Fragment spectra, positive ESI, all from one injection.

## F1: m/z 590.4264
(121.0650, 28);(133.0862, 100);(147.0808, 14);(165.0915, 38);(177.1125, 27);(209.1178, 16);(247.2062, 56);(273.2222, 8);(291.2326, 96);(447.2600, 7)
Tentatively CCCCCCCCCc1ccc(OCCOCCOCCOCCOCCOCCOCCOCCO)cc1 or a related isomer (C31H56O9, [M+NH4]+). Retention time: 6.5 min.
Chance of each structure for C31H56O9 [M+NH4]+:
CCCCCCCCCc1ccc(OCCOCCOCCOCCOCCOCCOCCOCCO)cc1 0.32
CCCCCCC(C)(C)c1ccc(OCCOCCOCCOCCOCCOCCOCCOCCO)cc1 0.06
CCC(C)CCC(CC)c1ccc(OCCOCCOCCOCCOCCOCCOCCOCCO)cc1 0.04
CCCCC(CCCC)c1ccc(OCCOCCOCCOCCOCCOCCOCCOCCO)cc1 0.04
CCCCCC(C)(CC)c1ccc(OCCOCCOCCOCCOCCOCCOCCOCCO)cc1 0.03
something else 0.51
Peak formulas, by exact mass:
121.0650 = C8H9O+
147.0808 = C10H11O+
165.0915 = C10H13O2+
209.1178 = C12H17O3+
247.2062 = C17H27O+
273.2222 = C19H29O+
291.2326 = C19H31O2+
447.2600 = C22H39O9+ (loss of C9H21N)

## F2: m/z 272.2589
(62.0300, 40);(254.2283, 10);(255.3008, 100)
The ion is C16H34NO2+. Much of the strong signal is not assigned to this ion. Retention time: 7.3 min.

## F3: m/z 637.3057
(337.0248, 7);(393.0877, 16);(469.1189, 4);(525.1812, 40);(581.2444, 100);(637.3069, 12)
Ion formula probably C33H51O8P2+. Another ion of the same compound would help confirm this. Retention time: 7.9 min.
Peak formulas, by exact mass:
337.0248 = C11H15O8P2+
393.0877 = C15H23O8P2+
469.1189 = C21H27O8P2+ (loss of C12H24)
525.1812 = C25H35O8P2+ (loss of C8H16)
581.2444 = C29H43O8P2+ (loss of C4H8)
637.3069 = precursor

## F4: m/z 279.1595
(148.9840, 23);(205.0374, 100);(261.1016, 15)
The ion is C16H23O4+. This scan alone may not settle the call. Much of the strong signal is not assigned to this ion. Retention time: 8.0 min.

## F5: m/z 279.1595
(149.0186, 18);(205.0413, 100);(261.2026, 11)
The ion is C16H23O4+. This scan alone may not settle the call. Much of the strong signal is not assigned to this ion. Retention time: 8.5 min.

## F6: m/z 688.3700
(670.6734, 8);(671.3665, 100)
Formula candidates: C37H54NO11+ (70% of fragment height). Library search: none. Retention time: 8.1 min.

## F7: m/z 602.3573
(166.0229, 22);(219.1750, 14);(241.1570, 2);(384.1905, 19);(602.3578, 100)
Likely Cn1c(=O)n(Cc2cc(C(C)(C)C)c(O)c(C(C)(C)C)c2)c(=O)n(Cc2cc(C(C)(C)C)c(O)c(C(C)(C)C)c2)c1=O (C34H49N3O5, [M+Na]+). Likely class: Benzene and substituted derivatives. Retention time: 9.1 min.
Chance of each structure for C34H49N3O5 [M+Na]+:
Cn1c(=O)n(Cc2cc(C(C)(C)C)c(O)c(C(C)(C)C)c2)c(=O)n(Cc2cc(C(C)(C)C)c(O)c(C(C)(C)C)c2)c1=O 0.77
something else 0.23
Peak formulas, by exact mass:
166.0229 = C4H5N3NaO3+
219.1750 = C15H23O+
241.1570 = C15H22NaO+
384.1905 = C19H27N3NaO4+
602.3578 = precursor

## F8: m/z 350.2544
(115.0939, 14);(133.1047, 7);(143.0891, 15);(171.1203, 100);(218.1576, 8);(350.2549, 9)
Formula candidates: C18H40NOS2+ (82% of fragment height). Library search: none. Retention time: 7.5 min.

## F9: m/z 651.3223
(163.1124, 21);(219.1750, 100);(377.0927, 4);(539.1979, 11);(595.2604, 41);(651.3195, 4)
Precursor loses C4H8 to 595.2604. Formula candidates: C30H51O15+ (95% of fragment height). Under C30H51O15+: peaks explained: 595.2604 C26H43O15+, 539.1979 C22H35O15+, 377.0927 C11H21O14+, 219.1750 C15H23O+, 163.1124 C11H15O+. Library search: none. Retention time: 7.1 min.

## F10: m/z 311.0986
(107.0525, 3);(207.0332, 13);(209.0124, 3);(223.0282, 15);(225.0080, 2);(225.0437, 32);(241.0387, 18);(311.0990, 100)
Reads as siloxane background ion. Retention time: 8.2 min.

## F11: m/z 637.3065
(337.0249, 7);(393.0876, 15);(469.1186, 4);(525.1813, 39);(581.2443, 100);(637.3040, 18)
Precursor loses C4H8 to 581.2443. Formula candidates: C29H49O15+ (93% of fragment height). Top candidate: [M+H]+ of C29H48O15. Under C29H49O15+: peaks explained: 581.2443 C25H41O15+, 525.1813 C21H33O15+, 469.1186 C17H25O15+, 393.0876 C11H21O15+, 337.0249 C7H13O15+. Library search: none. Retention time: 8.5 min.

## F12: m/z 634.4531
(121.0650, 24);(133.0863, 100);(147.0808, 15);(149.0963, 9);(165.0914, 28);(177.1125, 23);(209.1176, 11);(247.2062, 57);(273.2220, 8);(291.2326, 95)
Tentatively Nonoxynol-9, CCCCCCCCCc1ccc(OCCOCCOCCOCCOCCOCCOCCOCCOCCO)cc1 (C33H60O10, [M+NH4]+). Likely class: Phenol ethers. Retention time: 6.5 min.
Chance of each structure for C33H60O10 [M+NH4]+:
Nonoxynol-9, CCCCCCCCCc1ccc(OCCOCCOCCOCCOCCOCCOCCOCCOCCO)cc1 0.52
CCC(C)CCC(CC)c1ccc(OCCOCCOCCOCCOCCOCCOCCOCCOCCO)cc1 0.07
CCC(C)CC(C)(CC)c1ccc(OCCOCCOCCOCCOCCOCCOCCOCCOCCO)cc1 0.06
CCCCCCC(C)(C)c1ccc(OCCOCCOCCOCCOCCOCCOCCOCCOCCO)cc1 0.05
something else 0.30
Peak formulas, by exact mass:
121.0650 = C8H9O+
133.0863 = C6H13O3+
147.0808 = C10H11O+
149.0963 = C10H13O+
165.0914 = C10H13O2+
177.1125 = C8H17O4+
209.1176 = C12H17O3+
247.2062 = C17H27O+
273.2220 = C19H29O+
291.2326 = C19H31O2+

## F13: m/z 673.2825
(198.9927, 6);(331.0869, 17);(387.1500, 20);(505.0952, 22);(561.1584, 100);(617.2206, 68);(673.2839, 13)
Precursor loses C4H8 to 617.2206. Formula candidates: C33H46NaO13+ (94% of fragment height). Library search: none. Retention time: 6.6 min.

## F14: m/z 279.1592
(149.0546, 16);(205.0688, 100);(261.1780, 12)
The ion is C16H23O4+. This scan alone may not settle the call. Much of the strong signal is not assigned to this ion. Retention time: 6.6 min.

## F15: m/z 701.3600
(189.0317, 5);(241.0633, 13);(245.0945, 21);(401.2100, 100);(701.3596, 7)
Ion formula probably C35H59O10P2+. Retention time: 8.4 min.
Peak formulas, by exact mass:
189.0317 = C7H10O4P+
241.0633 = C11H14O4P+
245.0945 = C11H18O4P+
401.2100 = C20H34O6P+
701.3596 = precursor

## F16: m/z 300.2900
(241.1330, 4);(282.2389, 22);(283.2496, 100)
Ion formula probably C18H38NO2+. Retention time: 9.0 min.

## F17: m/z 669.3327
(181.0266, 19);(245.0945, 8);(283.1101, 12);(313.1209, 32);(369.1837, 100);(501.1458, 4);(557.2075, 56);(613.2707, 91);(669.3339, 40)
Precursor loses C4H8 to 613.2707. Formula candidates: C34H55O9P2+ (100% of fragment height). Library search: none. Retention time: 8.7 min.

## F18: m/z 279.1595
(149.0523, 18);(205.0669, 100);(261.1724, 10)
The ion is C16H23O4+. This scan alone may not settle the call. Much of the strong signal is not assigned to this ion. Retention time: 9.4 min.

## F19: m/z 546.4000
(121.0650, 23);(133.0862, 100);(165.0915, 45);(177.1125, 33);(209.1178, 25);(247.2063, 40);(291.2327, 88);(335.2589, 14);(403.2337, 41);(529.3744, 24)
Tentatively CCCCCCCCCc1ccc(OCCOCCOCCOCCOCCOCCOCCO)cc1 or a related isomer (C29H52O8, [M+NH4]+). Retention time: 6.6 min.
Chance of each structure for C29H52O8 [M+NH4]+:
CCCCCCCCCc1ccc(OCCOCCOCCOCCOCCOCCOCCO)cc1 0.21
CCCCCCC(C)(C)c1ccc(OCCOCCOCCOCCOCCOCCOCCO)cc1 0.17
something else 0.62
Peak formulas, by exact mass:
121.0650 = C8H9O+
165.0915 = C10H13O2+
209.1178 = C12H17O3+
247.2063 = C17H27O+
291.2327 = C19H31O2+
403.2337 = C20H35O8+ (loss of C9H21N)
529.3744 = C29H53O8+ (loss of NH3)

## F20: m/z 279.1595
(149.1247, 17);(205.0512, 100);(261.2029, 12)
The ion is C16H23O4+. This scan alone may not settle the call. Much of the strong signal is not assigned to this ion. Retention time: 7.6 min.

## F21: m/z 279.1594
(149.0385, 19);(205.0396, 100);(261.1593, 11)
The ion is C16H23O4+. This scan alone may not settle the call. Much of the strong signal is not assigned to this ion. Retention time: 8.9 min.

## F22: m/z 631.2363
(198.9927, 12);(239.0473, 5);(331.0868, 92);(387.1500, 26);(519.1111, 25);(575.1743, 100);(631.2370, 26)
Precursor loses C4H8 to 575.1743. Formula candidates: C36H41O6P2+ (100% of fragment height). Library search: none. Retention time: 9.3 min.

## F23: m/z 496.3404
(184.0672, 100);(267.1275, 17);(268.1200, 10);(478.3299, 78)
Ion formula probably C24H51NO7P+. This scan alone may not settle the call. Much of the strong signal is not assigned to this ion. Retention time: 7.2 min.

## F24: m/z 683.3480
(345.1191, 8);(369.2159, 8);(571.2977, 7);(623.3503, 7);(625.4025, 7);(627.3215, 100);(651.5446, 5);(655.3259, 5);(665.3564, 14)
Ion formula probably C35H57O9P2+. Another ion of the same compound would help confirm this. Retention time: 8.7 min.
Peak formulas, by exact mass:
571.2977 = C29H49O7P2+ (loss of C6H8O2)
627.3215 = C32H53O8P2+ (loss of C3H4O)

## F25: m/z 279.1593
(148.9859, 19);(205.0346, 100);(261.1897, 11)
The ion is C16H23O4+. This scan alone may not settle the call. Much of the strong signal is not assigned to this ion. Retention time: 7.1 min.

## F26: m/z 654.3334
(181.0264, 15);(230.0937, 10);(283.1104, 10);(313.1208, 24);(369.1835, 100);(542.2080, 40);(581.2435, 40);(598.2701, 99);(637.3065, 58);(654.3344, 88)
Ion formula probably C33H54NO8P2+. This scan alone may not settle the call. Retention time: 8.1 min.
Peak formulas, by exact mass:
181.0264 = C5H10O5P+
230.0937 = C10H17NO3P+
283.1104 = C14H20O4P+
313.1208 = C15H22O5P+
369.1835 = C19H30O5P+
542.2080 = C25H38NO8P2+ (loss of C8H16)
581.2435 = C29H43O8P2+ (loss of C4H11N)
598.2701 = C29H46NO8P2+ (loss of C4H8)
637.3065 = C33H51O8P2+ (loss of NH3)
654.3344 = precursor

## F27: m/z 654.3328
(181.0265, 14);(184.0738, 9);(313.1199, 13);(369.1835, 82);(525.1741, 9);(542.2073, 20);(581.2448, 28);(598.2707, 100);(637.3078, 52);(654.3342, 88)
Ion formula probably C33H54NO8P2+. This spectrum alone may not be enough to confirm it. Retention time: 7.7 min.
Peak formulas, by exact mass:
181.0265 = C5H10O5P+
184.0738 = C5H15NO4P+
313.1199 = C15H22O5P+
369.1835 = C19H30O5P+
542.2073 = C25H38NO8P2+ (loss of C8H16)
581.2448 = C29H43O8P2+ (loss of C4H11N)
598.2707 = C29H46NO8P2+ (loss of C4H8)
637.3078 = C33H51O8P2+ (loss of NH3)
654.3342 = precursor

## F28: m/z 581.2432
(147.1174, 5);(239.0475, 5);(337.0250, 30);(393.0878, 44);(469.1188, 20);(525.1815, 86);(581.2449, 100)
Precursor loses C4H8 to 525.1815. Fragments with one fitting formula: 147.1174 C11H15+. Formula candidates: C29H43O8P2+ (100% of fragment height). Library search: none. Retention time: 7.9 min.

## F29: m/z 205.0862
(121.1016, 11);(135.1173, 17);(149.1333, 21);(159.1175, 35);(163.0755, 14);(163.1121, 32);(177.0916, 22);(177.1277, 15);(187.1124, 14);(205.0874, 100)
Ion formula probably C12H13O3+. This scan alone may not settle the call. Retention time: 8.6 min.

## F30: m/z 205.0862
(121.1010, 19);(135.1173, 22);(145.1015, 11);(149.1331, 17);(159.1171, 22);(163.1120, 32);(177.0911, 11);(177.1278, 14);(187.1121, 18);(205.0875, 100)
Ion formula probably C12H13O3+. This scan alone may not settle the call. Retention time: 7.0 min.

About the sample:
Source: Homo sapiens
Acquired on: LTQ Velos ETD
Sample metadata: clinical group: reference population (no known metabolic disease); material: cerebrospinal fluid; method: lipidomics LC-MS/MS positive mode
Study: Undiagnosed Disease Network Study Results, CSF lipidomics and metabolomics
Repository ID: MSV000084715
